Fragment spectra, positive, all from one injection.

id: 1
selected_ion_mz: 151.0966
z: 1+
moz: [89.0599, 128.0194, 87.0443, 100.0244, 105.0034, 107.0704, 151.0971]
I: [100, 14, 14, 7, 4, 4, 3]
label: ["C4H9O2+ (*CCOCCO)", null, "C4H7O2+ loss of C2H8O2", null, null, null, "precursor"]
-> [M+H]+ of C6H14O4, probably Triethylene glycol, OCCOCCOCCO. Class: Organooxygen compounds. Confidence 0.80. Observed at 1.5 min.
Candidates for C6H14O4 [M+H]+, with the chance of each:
0.80 Triethylene glycol, OCCOCCOCCO
0.20 none of these

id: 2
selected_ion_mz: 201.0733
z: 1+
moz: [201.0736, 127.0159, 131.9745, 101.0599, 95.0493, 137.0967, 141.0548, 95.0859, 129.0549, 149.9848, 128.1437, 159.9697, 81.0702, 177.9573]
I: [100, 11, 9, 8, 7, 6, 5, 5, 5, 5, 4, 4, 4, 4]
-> Low-mass fragments fit 129.0549 C6H9O3+, 101.0599 C5H9O2+. No confident formula. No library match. Observed at 1.6 min.

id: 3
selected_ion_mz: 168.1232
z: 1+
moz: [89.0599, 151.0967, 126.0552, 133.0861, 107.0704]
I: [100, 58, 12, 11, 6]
label: ["C4H9O2+ (*CCOCCO)", "C6H15O4+ loss of NH3", null, "C6H13O3+ loss of H2O + NH3", "C4H11O3+ (*OCCOCCO)"]
-> [M+NH4]+ of C6H14O4, probably Triethylene glycol, OCCOCCOCCO. Confidence 0.81. Observed at 1.6 min.
Candidates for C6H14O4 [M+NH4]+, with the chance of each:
0.81 Triethylene glycol, OCCOCCOCCO
0.19 none of these

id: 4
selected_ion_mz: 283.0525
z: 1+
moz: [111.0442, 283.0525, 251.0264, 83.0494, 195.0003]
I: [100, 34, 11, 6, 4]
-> Precursor loses CH4O to 251.0264. Ranked ion formulas (unconfirmed): C17H12ClO2+, score 0.87. Under C17H12ClO2+: assigned ions: 251.0264 C16H8ClO+, 111.0442 C6H7O2+, 83.0494 C5H7O+. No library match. Observed at 2.1 min.

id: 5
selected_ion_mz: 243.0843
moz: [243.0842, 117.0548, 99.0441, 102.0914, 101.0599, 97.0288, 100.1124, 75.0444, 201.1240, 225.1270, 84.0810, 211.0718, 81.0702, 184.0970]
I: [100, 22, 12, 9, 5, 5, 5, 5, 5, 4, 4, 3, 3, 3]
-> Low-mass fragments fit 117.0548 C5H9O3+, 101.0599 C5H9O2+, 99.0441 C5H7O2+, 84.0810 C5H10N+, 81.0702 C6H9+, 75.0444 C3H7O2+. Often a marker: 84.0810 (lysine or pipecolate immonium); isomers are possible. No confident formula. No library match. Observed at 2.1 min.

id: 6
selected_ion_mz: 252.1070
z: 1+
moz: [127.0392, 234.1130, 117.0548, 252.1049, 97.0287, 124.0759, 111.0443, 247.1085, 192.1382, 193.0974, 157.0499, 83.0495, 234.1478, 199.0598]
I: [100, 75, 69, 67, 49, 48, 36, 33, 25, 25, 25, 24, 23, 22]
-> Low-mass fragments fit 124.0759 C7H10NO+, 117.0548 C5H9O3+, 111.0443 C6H7O2+, 97.0287 C5H5O2+, 83.0495 C5H7O+. No confident formula. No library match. Observed at 2.2 min.

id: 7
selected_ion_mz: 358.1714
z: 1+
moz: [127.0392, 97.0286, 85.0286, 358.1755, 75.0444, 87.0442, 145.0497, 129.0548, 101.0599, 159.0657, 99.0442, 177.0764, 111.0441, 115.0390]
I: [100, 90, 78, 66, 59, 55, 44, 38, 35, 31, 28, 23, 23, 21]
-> Low-mass fragments fit 145.0497 C6H9O4+, 129.0548 C6H9O3+, 127.0392 C6H7O3+, 115.0390 C5H7O3+, 111.0441 C6H7O2+, 101.0599 C5H9O2+, 99.0442 C5H7O2+, 97.0286 C5H5O2+, 87.0442 C4H7O2+, 85.0286 C4H5O2+, 75.0444 C3H7O2+. No confident formula. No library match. Observed at 2.2 min.

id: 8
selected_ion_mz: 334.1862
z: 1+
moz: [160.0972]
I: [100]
label: ["C7H14NO3+ loss of C8H14O4"]
-> Tentative composition C15H28NO7+. This scan alone may not settle the call. Confidence 0.79. Observed at 2.2 min.

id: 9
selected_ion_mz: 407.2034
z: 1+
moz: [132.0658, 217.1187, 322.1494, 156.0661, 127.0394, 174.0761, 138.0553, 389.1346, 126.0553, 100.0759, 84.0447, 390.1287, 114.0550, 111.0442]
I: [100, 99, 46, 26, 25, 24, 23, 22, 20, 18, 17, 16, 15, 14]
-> Low-mass fragments fit 156.0661 C7H10NO3+, 138.0553 C7H8NO2+, 132.0658 C5H10NO3+, 127.0394 C6H7O3+, 126.0553 C6H8NO2+, 114.0550 C5H8NO2+, 111.0442 C6H7O2+, 100.0759 C5H10NO+, 84.0447 C4H6NO+. Often a marker: 84.0447 (glutamate or glutamine fragment); isomers are possible. Ranked ion formulas (unconfirmed): C17H31N2O9+, score 0.19. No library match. Observed at 2.3 min.

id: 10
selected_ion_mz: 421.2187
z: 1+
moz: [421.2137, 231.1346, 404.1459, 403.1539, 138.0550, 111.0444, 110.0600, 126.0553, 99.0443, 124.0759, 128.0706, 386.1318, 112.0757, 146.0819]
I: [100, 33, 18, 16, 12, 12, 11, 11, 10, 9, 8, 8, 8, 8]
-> Low-mass fragments fit 138.0550 C7H8NO2+, 128.0706 C6H10NO2+, 126.0553 C6H8NO2+, 124.0759 C7H10NO+, 112.0757 C6H10NO+, 111.0444 C6H7O2+, 110.0600 C6H8NO+, 99.0443 C5H7O2+. No confident formula. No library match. Observed at 2.3 min.

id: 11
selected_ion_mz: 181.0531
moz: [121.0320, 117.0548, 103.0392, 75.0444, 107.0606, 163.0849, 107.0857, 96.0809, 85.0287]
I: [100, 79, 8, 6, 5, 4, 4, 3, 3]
label: ["C4H9O2S+ loss of C2H4O2", "C5H9O3+ loss of CH4OS", "C4H7O3+ loss of C2H6OS", "C3H7O2+ loss of C3H6O2S", null, null, null, null, null]
-> C6H13O4S+; most likely C6H12O4S as [M+H]+. No structure assigned. Confidence 0.80. Observed at 2.3 min.

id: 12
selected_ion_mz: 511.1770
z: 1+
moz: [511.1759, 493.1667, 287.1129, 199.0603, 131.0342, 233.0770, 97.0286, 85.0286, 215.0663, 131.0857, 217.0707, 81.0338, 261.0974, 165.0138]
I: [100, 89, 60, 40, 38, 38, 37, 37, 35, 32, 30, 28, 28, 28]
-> Precursor loses H2O to 493.1667. Ranked ion formulas (unconfirmed): C19H31N2O14+, score 0.86; C21H36O10PS+, score 0.10. Under C19H31N2O14+: main product ions: 493.1667 C19H29N2O13+, 287.1129 C13H19O7+, 261.0974 C11H17O7+, 233.0770 C8H13N2O6+, 217.0707 C9H13O6+, 215.0663 C8H11N2O5+, 199.0603 C9H11O5+, 165.0138 C3H5N2O6+, 131.0857 C10H11+, 131.0342 C5H7O4+, 97.0286 C5H5O2+, 85.0286 C4H5O2+, 81.0338 C5H5O+. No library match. Observed at 2.4 min.

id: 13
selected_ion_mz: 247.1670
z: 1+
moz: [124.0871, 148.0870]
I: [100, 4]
label: ["C6H10N3+ loss of C6H9N3", null]
-> Tentative composition C12H19N6+. Confidence 0.74. Observed at 2.4 min.

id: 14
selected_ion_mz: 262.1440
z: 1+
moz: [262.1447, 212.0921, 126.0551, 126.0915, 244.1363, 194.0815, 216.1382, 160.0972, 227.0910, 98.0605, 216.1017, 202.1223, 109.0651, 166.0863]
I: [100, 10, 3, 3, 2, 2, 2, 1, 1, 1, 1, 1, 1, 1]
label: ["precursor", null, "C6H8NO2+ loss of C9H12O", "C7H12NO+ loss of C8H8O2", null, "C10H12NO3+ loss of C5H8", "C14H18NO+ loss of CH2O2", "C7H14NO3+ loss of C8H6", null, "C5H8NO+ loss of C10H12O2", "C13H14NO2+ loss of C2H6O", "C13H16NO+ loss of C2H4O2", "C7H9O+ loss of C8H11NO2", "C9H12NO2+ loss of C6H8O"]
-> Tentative composition C15H20NO3+. Confidence 0.75. Observed at 2.4 min.

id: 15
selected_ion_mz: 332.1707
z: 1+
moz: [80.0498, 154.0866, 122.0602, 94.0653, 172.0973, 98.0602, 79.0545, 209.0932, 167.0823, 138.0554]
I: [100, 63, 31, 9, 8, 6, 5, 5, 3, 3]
label: ["C5H6N+", "C8H12NO2+ loss of C7H14O5", "C7H8NO+", "C6H8N+", "C8H14NO3+ loss of C7H12O4", "C5H8NO+", "C6H7+", null, null, null]
-> Tentative composition C15H26NO7+. Confidence 0.55. Observed at 2.5 min.

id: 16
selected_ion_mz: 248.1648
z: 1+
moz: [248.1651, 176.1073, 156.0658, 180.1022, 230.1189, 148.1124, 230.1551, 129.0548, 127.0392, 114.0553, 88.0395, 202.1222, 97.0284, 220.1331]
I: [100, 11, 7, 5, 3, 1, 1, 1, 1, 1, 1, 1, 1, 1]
label: ["precursor", "C11H14NO+ loss of C4H8O", null, "C10H14NO2+ loss of C5H8", null, "C10H14N+ loss of C5H8O2", "C15H20NO+ loss of H2O", null, null, "C5H8NO2+ loss of C10H14", "C3H6NO2+ loss of C12H16", "C13H16NO+ loss of C2H6O", "C5H5O2+ loss of C10H17N", "C13H18NO2+ loss of C2H4"]
-> Tentative composition C15H22NO2+. Confidence 0.89. Observed at 2.5 min.

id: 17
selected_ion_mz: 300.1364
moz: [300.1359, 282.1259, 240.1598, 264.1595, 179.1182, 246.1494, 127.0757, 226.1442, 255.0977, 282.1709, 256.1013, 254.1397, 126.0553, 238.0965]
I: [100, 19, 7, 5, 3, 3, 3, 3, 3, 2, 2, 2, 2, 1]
label: ["precursor", "C15H21ClNO2+ loss of H2O", "C13H22NO3+ loss of C2HCl", "C15H22NO3+ loss of HCl", null, "C15H20NO2+ loss of H3ClO", "C7H11O2+ loss of C8H12ClNO", "C12H20NO3+ loss of C3H3Cl", null, null, null, null, "C6H8NO2+ loss of C9H15ClO", null]
-> Tentative composition C15H23ClNO3+. Confidence 0.72. Observed at 2.5 min.

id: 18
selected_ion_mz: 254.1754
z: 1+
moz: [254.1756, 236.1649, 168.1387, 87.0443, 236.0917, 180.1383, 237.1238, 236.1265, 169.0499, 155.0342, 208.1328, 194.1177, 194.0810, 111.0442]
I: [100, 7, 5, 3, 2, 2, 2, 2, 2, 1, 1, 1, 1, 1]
label: ["precursor", "C14H22NO2+ loss of H2O", "C10H18NO+ loss of C4H6O2", "C4H7O2+ loss of C10H17NO", null, "C11H18NO+ loss of C3H6O2", null, null, null, null, "C12H18NO2+ loss of C2H6O", "C11H16NO2+ loss of C3H8O", null, "C6H7O2+ loss of C8H17NO"]
-> Tentative composition C14H24NO3+. Confidence 0.89. Observed at 2.6 min.

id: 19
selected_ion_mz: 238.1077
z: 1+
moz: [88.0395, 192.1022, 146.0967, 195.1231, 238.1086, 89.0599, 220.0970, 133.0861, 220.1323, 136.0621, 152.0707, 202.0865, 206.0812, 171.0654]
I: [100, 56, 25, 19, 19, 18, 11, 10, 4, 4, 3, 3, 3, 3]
label: ["C3H6NO2+ loss of C9H10O2", "C11H14NO2+ loss of CH2O2", "C10H12N+ loss of C2H4O4", null, "precursor", "C4H9O2+ loss of C8H7NO2", "C12H14NO3+ loss of H2O", "C6H13O3+ loss of C6H3NO", null, null, null, null, null, null]
-> Tentatively 1-carboxyethylphenylalanine, CC(NC(Cc1ccccc1)C(=O)O)C(=O)O or a related isomer (C12H15NO4, [M+H]+). Class: Carboxylic acids and derivatives. Confidence 0.55. Observed at 2.7 min.
Candidates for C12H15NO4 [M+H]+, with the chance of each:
0.10 1-carboxyethylphenylalanine, CC(NC(Cc1ccccc1)C(=O)O)C(=O)O
0.90 none of these

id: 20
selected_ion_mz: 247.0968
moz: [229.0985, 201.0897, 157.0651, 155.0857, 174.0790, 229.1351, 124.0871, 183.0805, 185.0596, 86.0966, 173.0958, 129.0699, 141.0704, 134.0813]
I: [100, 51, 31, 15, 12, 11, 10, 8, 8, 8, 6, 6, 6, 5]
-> Tentative composition C14H15O4+. Possibly formed in the source. Observed at 2.8 min.

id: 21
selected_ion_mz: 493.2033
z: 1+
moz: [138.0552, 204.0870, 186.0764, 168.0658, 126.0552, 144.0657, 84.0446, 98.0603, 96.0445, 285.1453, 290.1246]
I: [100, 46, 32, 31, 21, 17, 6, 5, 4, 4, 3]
label: ["C7H8NO2+", "C8H14NO5+", "C8H12NO4+", "C8H10NO3+", "C6H8NO2+", "C6H10NO3+", "C4H6NO+", "C5H8NO+", "C5H6NO+", null, null]
-> C20H33N2O12+; most likely C20H32N2O12 as [M+H]+. No structure assigned. Class: Organooxygen compounds. This scan alone may not settle the call. Confidence 0.86. Observed at 2.9 min.

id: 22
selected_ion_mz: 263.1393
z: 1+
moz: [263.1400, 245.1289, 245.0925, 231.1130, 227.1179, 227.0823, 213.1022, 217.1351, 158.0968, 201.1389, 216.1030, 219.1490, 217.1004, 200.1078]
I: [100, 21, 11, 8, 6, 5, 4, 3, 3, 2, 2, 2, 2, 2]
label: ["precursor", "C14H17N2O2+ loss of H2O", null, "C13H15N2O2+ loss of CH4O", "C14H15N2O+ loss of 2 H2O", null, "C13H13N2O+ loss of CH6O2", null, "C11H12N+ loss of C3H7NO3", "C13H17N2+ loss of CH2O3", "C13H14NO2+ loss of CH5NO", "C13H19N2O+ loss of CO2", null, "C13H14NO+ loss of CH5NO2"]
-> Tentative composition C14H19N2O3+. Confidence 0.90. Observed at 3.0 min.

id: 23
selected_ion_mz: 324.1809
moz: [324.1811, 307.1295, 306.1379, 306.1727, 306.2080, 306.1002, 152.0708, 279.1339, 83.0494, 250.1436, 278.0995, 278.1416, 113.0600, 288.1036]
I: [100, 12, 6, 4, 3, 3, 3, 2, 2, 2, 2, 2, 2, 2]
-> Tentative composition C17H26NO5+. Observed at 3.0 min.

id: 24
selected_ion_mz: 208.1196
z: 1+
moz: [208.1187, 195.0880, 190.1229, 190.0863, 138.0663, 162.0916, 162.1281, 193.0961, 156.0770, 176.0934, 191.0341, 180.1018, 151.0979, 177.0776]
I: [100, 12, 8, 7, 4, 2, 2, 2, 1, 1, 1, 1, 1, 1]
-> Tentative composition C9H14N5O+. This spectrum alone may not be enough to confirm it. Observed at 3.0 min.

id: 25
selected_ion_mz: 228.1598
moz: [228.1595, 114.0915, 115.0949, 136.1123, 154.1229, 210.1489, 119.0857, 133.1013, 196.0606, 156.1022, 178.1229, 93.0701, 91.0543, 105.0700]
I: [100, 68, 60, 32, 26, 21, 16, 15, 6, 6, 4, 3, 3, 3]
label: ["precursor", "C6H12NO+ loss of C6H10O2", null, "C9H14N+ loss of C3H8O3", "C9H16NO+ loss of C3H6O2", "C12H20NO2+ loss of H2O", "C9H11+ loss of C3H11NO3", "C10H13+ loss of C2H9NO3", null, "C8H14NO2+ loss of C4H8O", "C11H16NO+ loss of CH6O2", "C7H9+ loss of C5H13NO3", "C7H7+ loss of C5H15NO3", "C8H9+ loss of C4H13NO3"]
-> C12H22NO3+; most likely C12H21NO3 as [M+H]+. No structure assigned. Confidence 0.85. Observed at 3.1 min.

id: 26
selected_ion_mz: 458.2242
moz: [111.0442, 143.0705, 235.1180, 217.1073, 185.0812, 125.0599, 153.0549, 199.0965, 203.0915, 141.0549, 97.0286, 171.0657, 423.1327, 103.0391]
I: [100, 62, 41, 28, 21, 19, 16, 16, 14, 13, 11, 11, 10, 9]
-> Ranked ion formulas (unconfirmed): C18H36NO12+, score 0.77. If right, neutral C18H32O12, [M+NH4]+. Under C18H36NO12+: fragments: 235.1180 C10H19O6+, 217.1073 C10H17O5+, 203.0915 C9H15O5+, 199.0965 C10H15O4+, 185.0812 C9H13O4+, 171.0657 C8H11O4+, 153.0549 C8H9O3+, 143.0705 C7H11O3+, 141.0549 C7H9O3+, 125.0599 C7H9O2+, 111.0442 C6H7O2+, 103.0391 C4H7O3+, 97.0286 C5H5O2+. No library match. Observed at 3.1 min.

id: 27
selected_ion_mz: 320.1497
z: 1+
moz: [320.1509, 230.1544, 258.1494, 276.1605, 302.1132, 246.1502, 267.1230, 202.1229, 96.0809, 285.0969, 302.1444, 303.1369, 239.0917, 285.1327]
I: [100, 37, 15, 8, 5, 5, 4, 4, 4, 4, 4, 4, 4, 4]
label: ["precursor", "C15H20NO+ loss of C2H2O4", "C16H20NO2+ loss of CH2O3", "C16H22NO3+ loss of CO2", null, "C15H20NO2+ loss of C2H2O3", "C14H19O5+ loss of C3H3N", "C13H16NO+ loss of C4H6O4", "C6H10N+", null, null, null, "C12H15O5+ loss of C5H7N", null]
-> Tentative composition C17H22NO5+. Confidence 0.80. Observed at 3.2 min.

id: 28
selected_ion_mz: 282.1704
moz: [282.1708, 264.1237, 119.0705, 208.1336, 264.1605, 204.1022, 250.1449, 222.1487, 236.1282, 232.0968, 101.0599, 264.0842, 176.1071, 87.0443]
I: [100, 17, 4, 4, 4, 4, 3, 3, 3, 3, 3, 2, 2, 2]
label: ["precursor", null, "C5H11O3+ loss of C10H13NO", "C12H18NO2+ loss of C3H6O2", "C15H22NO3+ loss of H2O", "C12H14NO2+ loss of C3H10O2", "C14H20NO3+ loss of CH4O", "C13H20NO2+ loss of C2H4O2", "C13H18NO3+ loss of C2H6O", null, "C5H9O2+ loss of C10H15NO2", null, "C11H14NO+ loss of C4H10O3", "C4H7O2+ loss of C11H17NO2"]
-> C15H24NO4+; most likely C15H23NO4 as [M+H]+. No structure assigned. Confidence 0.85. Observed at 3.2 min.

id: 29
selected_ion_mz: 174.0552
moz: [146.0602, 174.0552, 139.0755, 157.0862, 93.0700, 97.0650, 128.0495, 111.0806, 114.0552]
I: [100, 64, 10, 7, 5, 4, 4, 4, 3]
label: ["C9H8NO+ loss of CO", "precursor", null, null, null, null, "C9H6N+ loss of CH2O2", null, null]
-> Tentatively 2-quinolinecarboxylic acid, O=C(O)c1ccc2ccccc2n1 or a related isomer (C10H7NO2, [M+H]+). Confidence 0.51. Observed at 3.2 min.
Candidates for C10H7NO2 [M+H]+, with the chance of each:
0.45 2-quinolinecarboxylic acid, O=C(O)c1ccc2ccccc2n1
0.55 none of these

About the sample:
Instrument: Q Exactive
Study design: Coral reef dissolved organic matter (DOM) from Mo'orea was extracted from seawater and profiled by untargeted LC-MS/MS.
Method: Q Exactive LC-MS/MS, PPL extract
Run type: standard
Study: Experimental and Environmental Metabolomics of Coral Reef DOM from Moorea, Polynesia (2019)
